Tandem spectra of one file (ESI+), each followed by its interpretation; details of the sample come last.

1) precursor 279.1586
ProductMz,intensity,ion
149.0238,100,C8H5O3+ loss of C8H18O
205.0841,16,C12H13O3+ loss of C4H10O
223.0893,9,
167.0421,9,
206.0860,8,
148.9867,7,
150.0262,7,
219.1760,6,
263.2514,5,
148.9361,4,
What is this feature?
Tentatively Dibutyl phthalate, CCCCOC(=O)c1ccccc1C(=O)OCCCC or a related isomer (C16H22O4, [M+H]+). Class: Benzene and substituted derivatives. (p = 0.61). RT 377 s.
Candidates for C16H22O4 [M+H]+, with the chance of each: 0.44 Dibutyl phthalate, CCCCOC(=O)c1ccccc1C(=O)OCCCC; 0.11 Butyl isobutyl phthalate, CCCCOC(=O)c1ccccc1C(=O)OCC(C)C; 0.04 Diisobutyl phthalate, CC(C)COC(=O)c1ccccc1C(=O)OCC(C)C; 0.41 something else

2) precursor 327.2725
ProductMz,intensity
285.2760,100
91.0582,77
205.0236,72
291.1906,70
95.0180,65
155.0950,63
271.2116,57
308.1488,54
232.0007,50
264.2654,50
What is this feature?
Losses from the precursor: C4H8 to 271.2116. RT 358 s.

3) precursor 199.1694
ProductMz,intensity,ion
111.1160,100,C8H15+ loss of C4H8O2
199.1688,28,C12H23O2+ precursor
170.1545,23,
112.1015,18,
111.0938,16,
112.1235,16,
137.9354,6,
What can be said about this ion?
C12H23O2+; most likely C12H22O2 as [M+H]+. No structure assigned. (p = 0.78). RT 401 s.

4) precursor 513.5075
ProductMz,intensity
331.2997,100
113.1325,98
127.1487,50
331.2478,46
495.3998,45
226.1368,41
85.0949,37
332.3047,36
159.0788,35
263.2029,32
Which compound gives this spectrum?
By mass alone: 127.1487 C9H19+, 113.1325 C8H17+. Ranked ion formulas (unconfirmed): C36H65O+ (score 0.16, explains 37%). RT 397 s.

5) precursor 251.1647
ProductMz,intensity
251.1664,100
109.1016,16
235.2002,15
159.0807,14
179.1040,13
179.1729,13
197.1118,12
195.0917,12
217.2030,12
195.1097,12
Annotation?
Ion formula probably C15H23O3+. May be an in-source fragment. RT 315 s.

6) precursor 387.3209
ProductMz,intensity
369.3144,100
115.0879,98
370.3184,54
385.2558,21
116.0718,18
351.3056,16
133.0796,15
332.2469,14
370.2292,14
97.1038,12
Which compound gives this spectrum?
Losses from the precursor: H2O to 369.3144. By mass alone: 116.0718 C5H10NO2+, 115.0879 C5H11N2O+. Ranked ion formulas (unconfirmed): C21H43N2O4+ (score 0.39, explains 58%). RT 309 s.

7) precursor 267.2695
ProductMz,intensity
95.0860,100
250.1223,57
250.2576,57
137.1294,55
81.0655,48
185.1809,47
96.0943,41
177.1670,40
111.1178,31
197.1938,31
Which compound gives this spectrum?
By mass alone: 111.1178 C8H15+, 95.0860 C7H11+. RT 439 s.

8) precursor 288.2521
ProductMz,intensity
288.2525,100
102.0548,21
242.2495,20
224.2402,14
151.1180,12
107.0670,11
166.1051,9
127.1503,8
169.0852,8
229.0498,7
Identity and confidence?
C16H34NO3+; most likely C16H33NO3 as [M+H]+. No structure assigned. RT 292 s.

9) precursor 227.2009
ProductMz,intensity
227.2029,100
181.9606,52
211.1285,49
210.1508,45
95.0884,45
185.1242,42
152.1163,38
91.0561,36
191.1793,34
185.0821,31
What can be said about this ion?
Ion formula probably C14H27O2+. This scan alone may not settle the call. Some main peaks are unassigned, so the spectrum may be mixed. RT 307 s.

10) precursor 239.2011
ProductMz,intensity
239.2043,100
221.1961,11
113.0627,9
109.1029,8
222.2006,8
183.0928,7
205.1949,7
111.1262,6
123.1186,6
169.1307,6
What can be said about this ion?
By mass alone: 123.1186 C9H15+, 109.1029 C8H13+. RT 378 s.

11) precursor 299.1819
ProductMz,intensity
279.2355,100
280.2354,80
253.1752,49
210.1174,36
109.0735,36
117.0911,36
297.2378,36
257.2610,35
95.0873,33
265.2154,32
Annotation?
Losses from the precursor: CH2O2 to 253.1752. By mass alone: 95.0873 C7H11+. RT 314 s.

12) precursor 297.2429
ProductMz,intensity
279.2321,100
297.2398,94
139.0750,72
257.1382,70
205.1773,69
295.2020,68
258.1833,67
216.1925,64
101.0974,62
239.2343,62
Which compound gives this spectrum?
Ion formula probably C18H33O3+. This scan alone may not settle the call. Some main peaks are unassigned, so the spectrum may be mixed. RT 321 s.

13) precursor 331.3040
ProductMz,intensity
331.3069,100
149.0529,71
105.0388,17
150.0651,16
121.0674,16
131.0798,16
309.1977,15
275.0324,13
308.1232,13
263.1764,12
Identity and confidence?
By mass alone: 131.0798 C5H11N2O2+. RT 454 s.

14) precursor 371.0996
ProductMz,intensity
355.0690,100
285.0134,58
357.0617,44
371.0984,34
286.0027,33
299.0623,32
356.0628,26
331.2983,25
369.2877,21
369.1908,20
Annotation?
Likely siloxane background ion. This scan alone may not settle the call. (p = 0.93). RT 459 s.

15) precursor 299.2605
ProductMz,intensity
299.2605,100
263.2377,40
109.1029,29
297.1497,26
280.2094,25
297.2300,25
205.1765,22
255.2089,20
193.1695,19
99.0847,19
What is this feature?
Ion formula probably C18H35O3+. This scan alone may not settle the call. Some main peaks are unassigned, so the spectrum may be mixed. RT 394 s.

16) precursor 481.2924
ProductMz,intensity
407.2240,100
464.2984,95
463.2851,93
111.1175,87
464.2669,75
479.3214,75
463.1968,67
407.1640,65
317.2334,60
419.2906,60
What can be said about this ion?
Losses from the precursor: NH3 to 464.2669, H2O to 463.2851. By mass alone: 111.1175 C8H15+. Ranked ion formulas (unconfirmed): C31H37N4O+ (score 0.27, explains 53%). RT 463 s.

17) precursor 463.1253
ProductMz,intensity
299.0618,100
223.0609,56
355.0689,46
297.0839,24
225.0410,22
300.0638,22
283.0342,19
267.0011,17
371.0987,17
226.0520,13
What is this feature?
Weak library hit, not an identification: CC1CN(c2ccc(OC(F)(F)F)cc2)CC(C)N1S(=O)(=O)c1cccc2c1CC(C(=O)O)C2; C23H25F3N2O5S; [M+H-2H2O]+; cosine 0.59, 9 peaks. RT 423 s.

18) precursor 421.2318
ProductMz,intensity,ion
421.2293,100,C18H39NaO7P+ precursor
321.1463,35,C12H27NaO6P+ loss of C6H12O
180.9938,13,
146.9819,10,C2H5NaO4P+
321.8185,10,
156.9895,9,
364.7834,8,
221.0524,8,
305.2702,8,C17H37O4+ loss of CH2NaO3P
183.0994,8,
Which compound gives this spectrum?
[M+Na]+ of C18H39O7P; best candidate, uncertain: Tri(butoxyethyl)phosphate, CCCCOCCOP(=O)(OCCOCCCC)OCCOCCCC. Class: Organic phosphoric acids and derivatives. (p = 0.62). RT 369 s.
Candidates for C18H39O7P [M+Na]+, with the chance of each: 0.69 Tri(butoxyethyl)phosphate, CCCCOCCOP(=O)(OCCOCCCC)OCCOCCCC; 0.03 tris(5-methoxypentyl) phosphate, COCCCCCOP(=O)(OCCCCCOC)OCCCCCOC; 0.28 something else

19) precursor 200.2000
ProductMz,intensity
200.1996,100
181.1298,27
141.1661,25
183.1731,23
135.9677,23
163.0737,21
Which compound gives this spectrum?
Ion formula probably C12H26NO+. RT 337 s.

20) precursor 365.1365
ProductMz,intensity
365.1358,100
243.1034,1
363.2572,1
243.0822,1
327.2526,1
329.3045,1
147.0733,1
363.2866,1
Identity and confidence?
Ion formula probably C20H22NaO5+. This ion alone may not settle the call. RT 389 s.

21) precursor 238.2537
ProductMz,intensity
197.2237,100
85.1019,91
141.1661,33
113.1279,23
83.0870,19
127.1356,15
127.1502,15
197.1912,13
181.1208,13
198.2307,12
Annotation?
By mass alone: 85.1019 C6H13+, 83.0870 C6H11+. RT 436 s.

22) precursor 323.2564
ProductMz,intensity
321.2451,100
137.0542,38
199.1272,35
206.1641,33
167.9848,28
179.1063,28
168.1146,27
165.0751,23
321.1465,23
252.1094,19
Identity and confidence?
Ion formula probably C20H35O3+. This ion alone may not settle the call. RT 415 s.

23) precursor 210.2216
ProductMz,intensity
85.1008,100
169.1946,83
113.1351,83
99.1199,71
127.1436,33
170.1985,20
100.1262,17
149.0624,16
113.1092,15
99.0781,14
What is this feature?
Ion formula probably C14H28N+. Some main peaks are unassigned, so the spectrum may be mixed. RT 391 s.

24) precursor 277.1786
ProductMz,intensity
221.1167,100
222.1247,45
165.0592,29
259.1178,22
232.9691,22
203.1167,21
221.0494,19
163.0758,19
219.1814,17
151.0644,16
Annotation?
Losses from the precursor: C4H8 to 221.1167. Ranked ion formulas (unconfirmed): C17H25O3+ (score 0.48, explains 34%). RT 336 s.

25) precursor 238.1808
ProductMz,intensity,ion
221.1521,100,C14H21O2+ loss of NH3
165.0896,32,C10H13O2+ loss of C4H11N
222.1641,13,
151.0680,9,
166.0984,7,
123.1163,6,C9H15+ loss of C5H9NO2
120.0279,6,
222.1300,5,
173.1232,4,
163.1084,4,
What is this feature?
Ion formula probably C14H24NO2+. (p = 0.58). RT 342 s.

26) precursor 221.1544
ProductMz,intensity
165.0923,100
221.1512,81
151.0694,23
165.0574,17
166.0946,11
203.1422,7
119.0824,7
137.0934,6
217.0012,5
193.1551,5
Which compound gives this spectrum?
Losses from the precursor: C4H8 to 165.0923. Ranked ion formulas (unconfirmed): C14H21O2+ (score 0.55, explains 32%). Assuming C14H21O2+: fragment formulas: 203.1422 C14H19O+, 165.0923 C10H13O2+. RT 339 s.

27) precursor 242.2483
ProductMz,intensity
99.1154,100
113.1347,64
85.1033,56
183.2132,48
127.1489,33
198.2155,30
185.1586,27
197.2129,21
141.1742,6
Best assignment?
By mass alone: 127.1489 C9H19+, 99.1154 C7H15+. RT 403 s.

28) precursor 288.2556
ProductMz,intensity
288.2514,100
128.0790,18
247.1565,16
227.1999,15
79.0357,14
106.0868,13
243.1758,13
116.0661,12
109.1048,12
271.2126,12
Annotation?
Composition C16H34NO3+; not identified further. This scan alone may not settle the call. RT 293 s.

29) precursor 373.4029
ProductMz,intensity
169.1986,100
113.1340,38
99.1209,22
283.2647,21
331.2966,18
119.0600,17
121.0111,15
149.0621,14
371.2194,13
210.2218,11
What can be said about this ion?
By mass alone: 113.1340 C8H17+. RT 390 s.

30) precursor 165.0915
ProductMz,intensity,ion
165.0922,100,C10H13O2+ precursor
147.0744,17,
119.0851,13,C9H11+ loss of CH2O2
95.0870,12,C7H11+ loss of C3H2O2
137.0608,10,C8H9O2+ loss of C2H4
137.0957,10,C9H13O+ loss of CO
136.9970,6,
91.0539,6,C7H7+ loss of C3H6O2
107.0468,5,
123.0607,4,
What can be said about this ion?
Ion formula probably C10H13O2+. (p = 0.65). RT 339 s.
Candidates for C10H12O2 [M+H]+, with the chance of each: 0.10 3-hydroxy-2-prop-2-enylcyclohexa-1,3-diene-1-carbaldehyde, C=CCC1=C(C=O)CCC=C1O; 0.05 CCC=Cc1ccc(=O)oc1C; 0.03 2-cyclohepta-2,4,6-trien-1-ylethyl formate, O=COCCC1C=CC=CC=C1; 0.82 something else

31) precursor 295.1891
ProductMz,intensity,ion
295.1903,100,C17H27O4+ precursor
221.1170,56,C13H17O3+ loss of C4H10O
193.1163,14,
279.2396,11,
179.1440,11,C12H19O+ loss of C5H8O3
277.1794,11,C17H25O3+ loss of H2O
175.1094,11,
179.1137,9,
195.1700,8,
239.1227,8,
What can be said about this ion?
Ion formula probably C17H27O4+. (p = 0.57). RT 304 s.

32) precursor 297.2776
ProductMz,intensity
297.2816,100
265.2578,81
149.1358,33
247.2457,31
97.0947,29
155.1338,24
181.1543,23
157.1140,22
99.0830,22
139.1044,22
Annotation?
Ion formula probably C19H37O2+. This scan alone may not settle the call. Some main peaks are unassigned, so the spectrum may be mixed. RT 444 s.

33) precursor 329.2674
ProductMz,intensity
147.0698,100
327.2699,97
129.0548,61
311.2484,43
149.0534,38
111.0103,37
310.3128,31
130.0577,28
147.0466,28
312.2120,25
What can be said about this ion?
Not annotated. RT 422 s.

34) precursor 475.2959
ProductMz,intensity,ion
251.0437,100,C12H12O4P+
307.1065,55,C16H20O4P+ loss of C12H24
419.2333,50,C24H36O4P+ loss of C4H8
475.2944,36,C28H44O4P+ precursor
363.1740,32,C20H28O4P+ loss of C8H16
419.1861,19,
363.1458,18,
364.1696,14,
308.0945,13,
420.2453,12,
What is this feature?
Ion formula probably C28H44O4P+. (p = 0.58). RT 421 s.

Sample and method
Instrument: maXis
Study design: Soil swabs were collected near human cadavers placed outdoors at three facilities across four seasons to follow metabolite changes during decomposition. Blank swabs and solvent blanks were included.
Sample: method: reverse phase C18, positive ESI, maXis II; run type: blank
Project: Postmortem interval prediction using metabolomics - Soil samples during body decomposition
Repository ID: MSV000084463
